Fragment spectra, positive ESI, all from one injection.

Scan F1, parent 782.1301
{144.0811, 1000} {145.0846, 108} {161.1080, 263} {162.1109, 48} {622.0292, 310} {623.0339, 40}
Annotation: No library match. Formula: undetermined. Fragments with one fitting formula: 161.1080 C10H13N2+, 144.0811 C10H10N+. Elutes at 1.4 min.

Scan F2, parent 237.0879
{92.0497, 102} [C6H6N+] {120.0443, 1000} [C7H6NO+] {121.0282, 168} [C7H5O2+] {121.0475, 69} {162.0553, 307} [C9H8NO2+ (*C(=O)c1ccc(NC(C)=O)cc1)]
Annotation: [M+H]+ of C11H12N2O4, probably 2-[(4-acetamidobenzoyl)amino]acetic acid, CC(=O)Nc1ccc(C(=O)NCC(=O)O)cc1. Likely class: Benzene and substituted derivatives. Elutes at 1.9 min.
Candidates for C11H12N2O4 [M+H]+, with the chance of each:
2-[(4-acetamidobenzoyl)amino]acetic acid, CC(=O)Nc1ccc(C(=O)NCC(=O)O)cc1: 75%
not listed: 25%

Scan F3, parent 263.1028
{91.0547, 1000} [C7H7+] {92.0583, 83} {120.0807, 254} [C8H10N+] {130.0653, 426} [C9H8N+] {145.0284, 58} [C9H5O2+] {147.0920, 135} [C9H11N2+] {157.0757, 181} [C10H9N2+] {158.0604, 120} [C10H8NO+] {175.0867, 757} [C10H11N2O+] {176.0898, 53}
{177.0543, 41} [C10H9O3+] {203.0814, 274} [C11H11N2O2+] {245.0929, 110} [C13H13N2O3+]
Annotation: Likely O=C(O)CC1NC(=O)C(Cc2ccccc2)NC1=O or a close isomer (C13H14N2O4, [M+H]+). Likely class: Carboxylic acids and derivatives. Elutes at 2.3 min.
Candidates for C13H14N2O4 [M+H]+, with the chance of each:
O=C(O)CC1NC(=O)C(Cc2ccccc2)NC1=O: 71%
6-amino-3-benzyl-1,4-oxazocane-2,5,8-trione, NC1CC(=O)OC(=O)C(Cc2ccccc2)NC1=O: 4%
not listed: 25%

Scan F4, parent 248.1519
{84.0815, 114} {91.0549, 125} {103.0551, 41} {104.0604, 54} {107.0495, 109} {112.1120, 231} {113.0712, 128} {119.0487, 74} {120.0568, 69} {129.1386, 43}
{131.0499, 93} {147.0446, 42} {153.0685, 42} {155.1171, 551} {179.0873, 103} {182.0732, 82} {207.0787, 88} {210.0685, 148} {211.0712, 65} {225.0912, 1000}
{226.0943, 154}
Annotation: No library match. Formula: undetermined. Fragments with one fitting formula: 113.0712 C5H9N2O+, 112.1120 C7H14N+. Elutes at 2.5 min.

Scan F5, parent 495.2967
{100.0767, 46} [C5H10NO+] {112.1122, 82} [C7H14N+] {119.0489, 58} [C8H7O+] {155.1174, 260} [C8H15N2O+] {212.1750, 60} [C11H22N3O+] {214.1923, 67} [C11H24N3O+] {229.2031, 253} [C11H25N4O+] {251.0696, 246} [C16H11O3+] {253.0849, 61} {265.0863, 680} [C17H13O3+]
{266.0880, 151} {322.1480, 62} {348.1579, 45} {419.1967, 61} {421.2152, 53} {450.2375, 66} [C26H32N3O4+] {464.2547, 153} [C27H34N3O4+] {466.2684, 92} {476.2556, 52} {493.2807, 1000}
{495.2942, 295} [precursor]
Annotation: Ion C28H39N4O4+, likely [M+H]+ of C28H38N4O4; structure open. Likely class: Macrolactams. This scan alone may not settle the call. Elutes at 2.5 min.
Candidates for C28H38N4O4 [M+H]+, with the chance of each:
O=C1CC2NCCCNCCCCN(CCCN1)C(=O)CCc1ccc(O)c(c1)Oc1ccc2cc1 (in silico): 12%
not listed: 88%

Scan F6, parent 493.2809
{98.0952, 81} {112.1108, 74} {129.0625, 65} {129.1377, 74} {147.0921, 73} [C9H11N2+] {155.1177, 319} [C8H15N2O+] {159.1124, 402} [C7H15N2O2+] {187.1082, 175} [C8H15N2O3+] {188.0706, 432} [C11H10NO2+] {189.0719, 69}
{205.0967, 311} [C11H13N2O2+] {214.1924, 56} [C11H24N3O+] {229.2037, 267} {251.0705, 235} [C16H11O3+] {253.0852, 84} [C14H11N3O2+•] {260.1405, 90} [C14H18N3O2+] {265.0878, 724} {266.0885, 144} {288.1543, 62} {306.1439, 239}
{307.1476, 62} {322.1432, 70} [C20H20NO3+] {421.2157, 109} [C28H27N3O+•] {450.2349, 121} {464.2537, 202} [C27H34N3O4+] {465.2541, 73} {466.2675, 175} {493.2804, 1000} [precursor]
Annotation: Ion formula probably C28H37N4O4+. This spectrum alone may not be enough to confirm it. Elutes at 2.5 min.
Candidates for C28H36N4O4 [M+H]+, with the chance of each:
O=C1C2c3cc(ccc3OC2c2ccc(O)cc2)C2CC(O)=NCCCN1CCCCNCCCN2: 22%
O=C1CC2NCCCNCCCCN(CCCN1)C(=O)C=Cc1ccc(O)c(c1)Oc1ccc2cc1: 5%
O=C1CC2NCCCNCCCCN(CCCN1)C(=O)C1c3c(cccc32)OC1c1ccc(O)cc1: 3%
not listed: 70%

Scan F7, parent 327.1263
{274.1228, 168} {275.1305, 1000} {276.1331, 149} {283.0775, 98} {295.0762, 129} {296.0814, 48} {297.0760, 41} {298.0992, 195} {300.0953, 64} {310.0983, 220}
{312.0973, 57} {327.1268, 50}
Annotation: Ion C19H20ClN2O+, likely [M+H]+ of C19H19ClN2O; structure open. Elutes at 2.6 min.

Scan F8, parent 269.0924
{104.0498, 293} [C7H6N+] {120.0445, 144} [C7H6NO+] {148.0391, 81} [C8H6NO2+] {198.0914, 1000} [C13H12NO+] {199.0950, 113}
Annotation: Tentatively 5-(4-Hydroxyphenyl)-5-phenylhydantoin, O=C1NC(=O)C(c2ccccc2)(c2ccc(O)cc2)N1 (C15H12N2O3, [M+H]+). Likely class: Azolidines. Elutes at 2.8 min.
Candidates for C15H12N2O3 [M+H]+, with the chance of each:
5-(4-Hydroxyphenyl)-5-phenylhydantoin, O=C1NC(=O)C(c2ccccc2)(c2ccc(O)cc2)N1: 58%
3'-HPPH, O=C1NC(=O)C(c2ccccc2)(c2cccc(O)c2)N1: 18%
not listed: 24%

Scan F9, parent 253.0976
{104.0498, 378} [C7H6N+] {147.9826, 51} {151.0399, 105} {151.0749, 106} {182.0967, 1000} [C13H12N+] {183.1003, 106} {188.0834, 52} {203.1064, 48} {232.0046, 41} {246.0224, 40}
Annotation: Tentatively phenytoin, O=C1NC(=O)C(c2ccccc2)(c2ccccc2)N1 (C15H12N2O2, [M+H]+). Likely class: Azolidines. Elutes at 3.1 min.
Candidates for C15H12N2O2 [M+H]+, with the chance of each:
phenytoin, O=C1NC(=O)C(c2ccccc2)(c2ccccc2)N1: 58%
not listed: 42%

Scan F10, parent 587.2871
{137.0592, 130} [C8H9O2+] {151.0390, 427} [C8H7O3+] {199.0384, 43} [C12H7O3+] {231.0664, 128} {297.1168, 109} {321.1131, 46} {331.1711, 54} {343.1636, 42} {344.1776, 145} [C24H24O2+•] {345.1791, 44}
{346.1927, 151} [C22H24N3O+] {360.2071, 230} [C23H26N3O+] {361.2104, 60} {390.1841, 149} {403.1861, 67} [C21H27N2O6+] {404.1969, 312} [C24H26N3O3+] {405.2035, 96} [C21H29N2O6+] {419.2214, 178} [C27H31O4+] {420.2207, 53} {429.1308, 46}
{445.1986, 100} [C26H27N3O4+•] {462.2035, 1000} [C26H28N3O5+] {463.2087, 833} {464.2165, 482} {465.2213, 186} {466.2280, 43} {558.0137, 50} {587.2861, 257} [precursor]
Annotation: Ion C33H39N4O6+, likely [M+H]+ of C33H38N4O6; structure open. Likely class: Tetrapyrroles and derivatives. Elutes at 3.2 min.
Candidates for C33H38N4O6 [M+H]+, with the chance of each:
C=CC1=C(C)C(=O)NC1=CC1=NC(=Cc2[nH]c(CC3NC(=O)C(CC)=C3C)c(C)c2CCC(=O)O)C(CCC(=O)O)=C1C (in silico): 12%
not listed: 88%

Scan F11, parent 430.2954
{133.1015, 241} [C10H13+] {143.0845, 236} {145.1009, 178} [C11H13+] {157.1010, 319} [C12H13+] {158.0822, 468} [C7H12NO3+] {159.1169, 260} [C12H15+] {169.1006, 187} [C13H13+] {171.1169, 273} [C13H15+] {185.1317, 308} [C14H17+] {189.0929, 296}
{199.1488, 425} [C15H19+] {209.1335, 643} [C16H17+] {211.1472, 235} {213.1643, 621} [C16H21+] {225.1650, 241} [C17H21+] {227.1433, 518} [C16H19O+] {227.1788, 178} [C17H23+] {241.1955, 179} [C18H25+] {243.1735, 237} {295.2417, 248} [C22H31+]
{311.2016, 750} [C21H27O2+] {312.2021, 191} {319.2408, 598} {337.2516, 1000} {338.2582, 221} {412.2857, 863} [C26H38NO3+] {413.2878, 271} {430.2954, 306} [precursor]
Annotation: The ion is C26H40NO4+. Likely class: Steroids and steroid derivatives. Elutes at 3.2 min.

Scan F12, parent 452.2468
{105.0697, 376} [C8H9+] {107.0851, 114} [C8H11+] {115.0217, 123} [C5H7OS+] {122.0260, 62} {131.0855, 78} [C10H11+] {132.0109, 57} [C4H6NO2S+] {133.0331, 59} {133.1013, 1000} [C10H13+] {134.1043, 108} {145.0316, 60} [C6H9O2S+]
{160.0431, 323} [C6H10NO2S+] {161.0269, 159} [C6H9O3S+] {165.0735, 222} [C10H13S+] {178.0531, 102} [C6H12NO3S+] {193.1228, 782} [C12H17O2+] {194.1265, 141} {207.1382, 86} [C13H19O2+] {219.1373, 197} [C14H19O2+] {221.1548, 64} [C14H21O2+] {231.1384, 123} [C15H19O2+]
{233.1532, 122} [C15H21O2+] {251.1096, 66} [C14H19O2S+] {254.1202, 118} [C13H20NO2S+] {257.1552, 118} {271.1692, 240} [C18H23O2+] {311.2006, 59} [C21H27O2+] {313.2168, 409} [C21H29O2+] {314.2194, 104}
Annotation: Ion formula probably C24H38NO5S+. Elutes at 3.4 min.

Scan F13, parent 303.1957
{81.0699, 111} [C6H9+] {93.0716, 180} {107.0854, 160} [C8H11+] {119.0867, 103} {123.0433, 107} [C7H7O2+] {135.1161, 109} [C10H15+] {137.0602, 93} [C8H9O2+] {149.0603, 252} [C9H9O2+] {151.0766, 117} {161.0603, 123} [C10H9O2+]
{163.0755, 1000} [C10H11O2+] {164.0809, 225} {175.0772, 162} {177.0912, 228} [C11H13O2+] {181.0864, 742} [C10H13O3+] {187.0737, 102} {189.0906, 177} [C12H13O2+] {201.0903, 278} [C13H13O2+] {203.1049, 95} {205.1194, 98}
{215.1075, 95} [C14H15O2+] {217.1204, 98} {221.1150, 96} {229.1245, 203} {247.1332, 217} [C15H19O3+] {257.1527, 177} {285.1840, 91} {303.1921, 90}
Annotation: Ion C19H27O3+, likely [M+H]+ of C19H26O3; structure open. Elutes at 3.8 min.

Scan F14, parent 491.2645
{93.0698, 58} [C7H9+] {109.1031, 113} {117.0690, 51} {135.1155, 167} {137.0550, 46} {145.1031, 52} {147.1183, 55} {151.0415, 67} {177.1306, 42} {181.1245, 125}
{193.1224, 632} [C12H17O2+] {194.1258, 45} {205.1232, 99} [C13H17O2+] {207.1375, 148} [C13H19O2+] {209.1382, 43} [C9H21O5+] {217.1244, 67} {221.1542, 91} [C14H21O2+] {231.1418, 87} {232.1466, 48} {233.1518, 63}
{235.1699, 50} [C15H23O2+] {245.1485, 81} {259.1705, 246} [C17H23O2+] {297.2205, 64} [C21H29O+] {315.2331, 1000} [C21H31O2+] {316.2340, 300} {355.2681, 56} {447.2295, 45}
Annotation: Ion formula probably C27H39O8+. Elutes at 3.9 min.
Candidates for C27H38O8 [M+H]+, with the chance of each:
CCCCCc1cc(OC2OC(C(=O)O)C(O)C(O)C2O)c2c(c1)OC(C)(C)C1CCC(C)=CC21: 24%
C=C(C)C1CCC(C)=CC1c1c(O)cc(CCCCC)cc1OC1OC(C(=O)O)C(O)C(O)C1O: 24%
not listed: 52%

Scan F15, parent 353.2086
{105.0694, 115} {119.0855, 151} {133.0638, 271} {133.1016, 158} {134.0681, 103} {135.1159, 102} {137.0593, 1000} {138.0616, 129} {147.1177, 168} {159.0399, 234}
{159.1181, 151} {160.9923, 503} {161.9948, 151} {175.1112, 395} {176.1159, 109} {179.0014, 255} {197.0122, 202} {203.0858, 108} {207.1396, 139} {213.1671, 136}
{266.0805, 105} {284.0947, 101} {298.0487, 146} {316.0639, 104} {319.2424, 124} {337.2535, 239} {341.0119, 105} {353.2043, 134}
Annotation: Ion formula probably C21H30NaO3+. Elutes at 4.3 min.

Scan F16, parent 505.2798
{81.0721, 77} {85.0299, 220} {93.0706, 106} [C7H9+] {109.0997, 96} {111.0435, 90} [C6H7O2+] {113.0249, 411} {131.0353, 106} {135.1175, 149} [C10H15+] {137.0615, 83} {155.0336, 163} [C7H7O4+]
{173.0436, 286} {181.1208, 105} {193.1227, 441} [C12H17O2+] {217.1220, 70} [C14H17O2+] {221.1553, 88} {231.1417, 70} {233.1519, 108} {235.1740, 70} {253.0889, 71} {259.1711, 186}
{260.1722, 88} {315.2321, 1000} [C21H31O2+] {316.2364, 239} {325.2144, 92} {380.2347, 94} {428.1837, 87} {451.2307, 83} {503.3273, 85}
Annotation: Ion formula probably C28H41O8+. This ion alone may not settle the call. Elutes at 4.4 min.

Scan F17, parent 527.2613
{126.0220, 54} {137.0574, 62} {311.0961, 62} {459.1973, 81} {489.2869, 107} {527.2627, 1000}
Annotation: Ion formula probably C28H40NaO8+. Elutes at 4.4 min.

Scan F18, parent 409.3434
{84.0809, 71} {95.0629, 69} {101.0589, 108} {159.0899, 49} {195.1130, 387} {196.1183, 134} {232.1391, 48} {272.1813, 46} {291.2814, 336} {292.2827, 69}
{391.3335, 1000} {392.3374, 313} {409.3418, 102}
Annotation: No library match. Formula: undetermined. Neutral losses: H2O to 391.3335. Fragments with one fitting formula: 84.0809 C5H10N+. Elutes at 5.0 min.

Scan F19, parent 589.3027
{180.1017, 398} [C10H14NO2+] {181.1061, 73} {297.1264, 45} {299.1390, 1000} [C17H19N2O3+] {300.1431, 186} {303.1696, 151} [C17H23N2O3+] {464.2172, 148} [C26H30N3O5+] {558.0117, 46}
Annotation: Tentatively C=CC1=C(C)C(Cc2[nH]c(Cc3[nH]c(C=C4NC(=O)C(C)=C4CC)c(C)c3CCC(=O)O)c(CCC(=O)O)c2C)NC1=O or a related isomer (C33H40N4O6, [M+H]+). Likely class: Tetrapyrroles and derivatives. Elutes at 5.2 min.
